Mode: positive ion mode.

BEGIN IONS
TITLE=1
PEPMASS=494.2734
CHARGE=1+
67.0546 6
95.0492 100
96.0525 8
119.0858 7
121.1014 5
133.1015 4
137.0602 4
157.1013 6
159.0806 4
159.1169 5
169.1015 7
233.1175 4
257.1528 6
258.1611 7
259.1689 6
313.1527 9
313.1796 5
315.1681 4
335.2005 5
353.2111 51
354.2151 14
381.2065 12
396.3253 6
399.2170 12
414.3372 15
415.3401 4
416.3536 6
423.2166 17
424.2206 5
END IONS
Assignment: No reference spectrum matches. No confident formula. By mass alone: 169.1015 C13H13+, 159.1169 C12H15+, 157.1013 C12H13+, 119.0858 C9H11+, 95.0492 C6H7O+, 67.0546 C5H7+. tR 3.6 min.

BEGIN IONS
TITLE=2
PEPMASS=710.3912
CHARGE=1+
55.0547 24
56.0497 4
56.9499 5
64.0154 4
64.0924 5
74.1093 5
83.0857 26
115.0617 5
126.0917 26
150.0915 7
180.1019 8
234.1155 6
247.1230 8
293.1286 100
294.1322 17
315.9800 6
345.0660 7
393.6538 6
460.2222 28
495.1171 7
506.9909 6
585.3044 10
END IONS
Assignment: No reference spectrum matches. No confident formula. By mass alone: 150.0915 C9H12NO+, 126.0917 C7H12NO+, 83.0857 C6H11+, 55.0547 C4H7+. tR 3.7 min.

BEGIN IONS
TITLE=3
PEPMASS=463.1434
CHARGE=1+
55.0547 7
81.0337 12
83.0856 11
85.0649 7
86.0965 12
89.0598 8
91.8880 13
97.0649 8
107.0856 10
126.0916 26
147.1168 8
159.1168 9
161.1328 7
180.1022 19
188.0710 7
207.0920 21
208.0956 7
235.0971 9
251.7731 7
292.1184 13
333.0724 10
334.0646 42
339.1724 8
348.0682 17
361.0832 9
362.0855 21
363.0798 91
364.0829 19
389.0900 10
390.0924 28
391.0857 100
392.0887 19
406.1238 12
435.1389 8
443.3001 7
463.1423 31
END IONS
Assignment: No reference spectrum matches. No confident formula. By mass alone: 161.1328 C12H17+, 159.1168 C12H15+, 147.1168 C11H15+, 126.0916 C7H12NO+, 107.0856 C8H11+, 97.0649 C6H9O+, 89.0598 C4H9O2+, 86.0965 C5H12N+, 85.0649 C5H9O+, 83.0856 C6H11+, 81.0337 C5H5O+, 55.0547 C4H7+. tR 3.7 min.

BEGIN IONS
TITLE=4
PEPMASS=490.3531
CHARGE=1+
70.0655 26 C4H8N+
81.0336 10 C5H5O+
81.0701 10 C6H9+
93.0698 6 C7H9+
95.0492 16 C6H7O+
95.0855 11 C7H11+
100.0757 14 C5H10NO+
105.0700 6 C8H9+
107.0855 8 C8H11+
109.1013 7 C8H13+
119.0858 6 C9H11+
120.0809 6 C8H10N+
121.0650 12 C8H9O+
121.1015 6 C9H13+
126.0916 11 C7H12NO+
135.1169 6 C10H15+
138.0919 7 C8H12NO+
147.1172 9 C11H15+
157.1016 6 C12H13+
161.0963 13 C11H13O+
161.1325 29 C12H17+
165.0911 8 C10H13O2+
168.1024 6 C9H14NO2+
173.1329 7 C13H17+
178.1230 11 C11H16NO+
180.1022 31 C10H14NO2+
255.2109 33 C19H27+
273.2213 65 C19H29O+
274.2249 11
383.2946 24 C26H39O2+
401.3047 7 C26H41O3+ loss of C3H7NO2
412.3217 23 C27H42NO2+ loss of C2H6O3
413.3255 10
430.3320 100 C27H44NO3+ loss of C2H4O2
431.3351 27
490.3532 41 C29H48NO5+ precursor
END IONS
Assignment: Likely formula C29H47NO5 ([M+H]+, ion C29H48NO5+). Class: Steroids and steroid derivatives. tR 3.7 min.
Chance of each structure for C29H47NO5 [M+H]+: CC(=O)OC1CC(CO)CNC12OC1CC3C4CCC5CC(O)CCC5(C)C4CCC3(C)C1C2C (in silico) (15%) | CC(=O)OC1CCC2(C)C(CCC3C2CCC2(C)C3CC3OC4(NCC(CO)CC4O)C(C)C32)C1 (in silico) (3%) | other (82%)

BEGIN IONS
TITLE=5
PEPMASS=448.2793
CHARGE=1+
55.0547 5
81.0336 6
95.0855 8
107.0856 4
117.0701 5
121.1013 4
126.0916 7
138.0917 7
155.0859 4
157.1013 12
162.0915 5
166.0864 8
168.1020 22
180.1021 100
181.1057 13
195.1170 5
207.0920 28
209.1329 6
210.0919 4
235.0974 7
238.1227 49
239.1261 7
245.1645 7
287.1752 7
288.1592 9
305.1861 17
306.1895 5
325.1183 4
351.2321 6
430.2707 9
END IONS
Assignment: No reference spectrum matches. No confident formula. By mass alone: 168.1020 C9H14NO2+, 166.0864 C9H12NO2+, 157.1013 C12H13+, 138.0917 C8H12NO+, 126.0916 C7H12NO+, 95.0855 C7H11+, 81.0336 C5H5O+. tR 3.7 min.

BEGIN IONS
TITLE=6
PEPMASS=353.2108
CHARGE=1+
59.0496 30 C3H7O+
67.0546 19 C5H7+
69.0701 8 C5H9+
81.0699 11 C6H9+
87.0805 20 C5H11O+
91.8885 15
95.0491 100 C6H7O+
95.0855 14 C7H11+
107.0856 10 C8H11+
109.0648 8 C7H9O+
109.1014 9 C8H13+
111.0805 9 C7H11O+
119.0858 11 C9H11+
121.1013 14 C9H13+
123.0808 8 C8H11O+
123.1172 8 C9H15+
125.0962 8 C8H13O+
133.1018 10 C10H13+
135.1173 12 C10H15+
138.0917 16
164.0704 9
166.0863 11
169.1014 8 C13H13+
175.0755 10 C11H11O2+
180.1021 37
207.0917 28
228.1051 12
235.0982 17
267.1376 9 C18H19O2+ loss of C5H10O
289.1545 11
293.1893 8
305.1859 12
310.1931 9
331.3117 8
335.2006 9 C23H27O2+ loss of H2O
353.2103 41 C23H29O3+ precursor
END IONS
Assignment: Best ion formula, uncertain: C23H29O3+. tR 3.9 min.

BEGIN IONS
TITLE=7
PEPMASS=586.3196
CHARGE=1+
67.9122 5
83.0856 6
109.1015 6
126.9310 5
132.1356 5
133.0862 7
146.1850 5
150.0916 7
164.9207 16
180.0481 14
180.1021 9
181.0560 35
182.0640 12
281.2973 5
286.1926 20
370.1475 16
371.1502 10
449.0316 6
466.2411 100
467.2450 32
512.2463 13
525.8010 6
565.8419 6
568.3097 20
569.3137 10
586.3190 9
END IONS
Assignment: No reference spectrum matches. No confident formula. Precursor loses H2O to 568.3097. By mass alone: 150.0916 C9H12NO+, 133.0862 C6H13O3+, 109.1015 C8H13+, 83.0856 C6H11+. tR 4.2 min.

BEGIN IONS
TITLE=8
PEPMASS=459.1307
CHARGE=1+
81.0336 7 C5H5O+
81.0701 5 C6H9+
86.0964 8 C5H12N+
95.0492 20 C6H7O+
95.0855 6 C7H11+
107.0856 7 C8H11+
133.1012 5 C10H13+
135.0810 5 C9H11O+
144.0810 45 C10H10N+
145.0844 10
148.0735 6 C7H11NNaO+
162.1125 9
181.0507 7
189.1274 6 C13H17O+
207.0918 28
216.1000 7 C11H15NNaO2+
225.0404 6
229.0739 12
233.1551 4
315.1680 100
316.1711 30
341.1849 6
358.1208 85
359.1234 11
360.1170 12
372.1246 6 C21H20ClN3Na+ loss of CHN3O2
387.1349 41 C21H21ClN4Na+ loss of CN2O2
389.1299 9
415.1413 19 C21H21ClN6Na+ loss of CO2
416.1125 11 C20H18ClN6NaO+•
419.9312 5
459.1304 39 C22H21ClN6NaO2+ precursor
END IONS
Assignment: Ion formula C22H21ClN6NaO2+; adduct and structure open. tR 4.3 min.

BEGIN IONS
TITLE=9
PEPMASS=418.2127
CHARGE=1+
130.0655 100 C9H8N+
131.0687 10
229.1337 14 C14H17N2O+
289.1547 63 C16H21N2O3+
290.1577 10
295.1435 6 C18H19N2O2+
301.1545 17 C17H21N2O3+
418.2120 6 C25H28N3O3+ precursor
END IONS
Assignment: Likely formula C25H27N3O3 ([M+H]+, ion C25H28N3O3+). tR 4.5 min.

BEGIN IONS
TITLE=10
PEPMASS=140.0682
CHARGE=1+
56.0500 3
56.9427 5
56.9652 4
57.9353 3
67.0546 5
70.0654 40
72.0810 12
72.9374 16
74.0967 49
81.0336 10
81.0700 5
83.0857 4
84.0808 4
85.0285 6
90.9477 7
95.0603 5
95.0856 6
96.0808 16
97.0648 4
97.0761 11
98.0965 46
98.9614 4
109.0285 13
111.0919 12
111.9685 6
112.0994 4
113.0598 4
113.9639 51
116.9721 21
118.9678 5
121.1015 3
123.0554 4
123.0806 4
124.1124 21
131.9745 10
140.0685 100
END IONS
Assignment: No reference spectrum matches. No confident formula. By mass alone: 95.0603 C5H7N2+, 84.0808 C5H10N+, 72.0810 C4H10N+, 70.0654 C4H8N+, 56.0500 C3H6N+. Commonly read as 70.0654 (proline immonium), though other structures fit. tR 5.0 min.

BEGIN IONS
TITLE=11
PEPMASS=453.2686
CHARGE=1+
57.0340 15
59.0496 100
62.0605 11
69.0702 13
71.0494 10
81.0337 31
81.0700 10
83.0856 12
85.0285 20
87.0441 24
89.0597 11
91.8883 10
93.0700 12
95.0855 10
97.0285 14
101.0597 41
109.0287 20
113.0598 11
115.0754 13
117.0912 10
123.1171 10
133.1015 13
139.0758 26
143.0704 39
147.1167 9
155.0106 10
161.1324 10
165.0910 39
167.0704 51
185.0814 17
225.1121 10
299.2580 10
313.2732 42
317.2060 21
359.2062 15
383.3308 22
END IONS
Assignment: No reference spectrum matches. No confident formula. By mass alone: 167.0704 C9H11O3+, 161.1324 C12H17+, 147.1167 C11H15+, 143.0704 C7H11O3+, 139.0758 C8H11O2+, 133.1015 C10H13+, 123.1171 C9H15+, 117.0912 C6H13O2+, 115.0754 C6H11O2+, 113.0598 C6H9O2+, 109.0287 C6H5O2+, 101.0597 C5H9O2+, 97.0285 C5H5O2+, 95.0855 C7H11+, 93.0700 C7H9+, 89.0597 C4H9O2+, 87.0441 C4H7O2+, 85.0285 C4H5O2+, 83.0856 C6H11+, 81.0700 C6H9+, 81.0337 C5H5O+, 71.0494 C4H7O+, 69.0702 C5H9+, 62.0605 C2H8NO+, 59.0496 C3H7O+, 57.0340 C3H5O+. tR 5.3 min.

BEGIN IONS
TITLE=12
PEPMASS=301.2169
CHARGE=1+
57.0703 4 C4H9+
59.0496 8 C3H7O+
67.0545 7 C5H7+
68.0250 3
69.0702 6 C5H9+
71.0858 3 C5H11+
75.0443 3 C3H7O2+
80.9479 3
81.0700 15 C6H9+
83.0856 8 C6H11+
83.0998 4
85.1010 4 C6H13+
86.9726 3
90.9767 7
93.0699 5 C7H9+
95.0856 13 C7H11+
97.0650 6 C6H9O+
97.1012 8 C7H13+
101.0602 3 C5H9O2+
107.0857 4 C8H11+
109.1013 9 C8H13+
113.0602 5 C6H9O2+
121.1014 7 C9H13+
123.1172 9 C9H15+
149.1326 7 C11H17+
161.1325 4 C12H17+
163.0756 5 C10H11O2+
173.1330 4 C13H17+
185.0811 10
189.1637 3 C14H21+
212.7717 3
240.2319 4
282.2790 7
283.2415 4
283.2830 6
301.2161 100 C20H29O2+ precursor
END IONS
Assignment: Best ion formula, uncertain: C20H29O2+. tR 5.5 min.
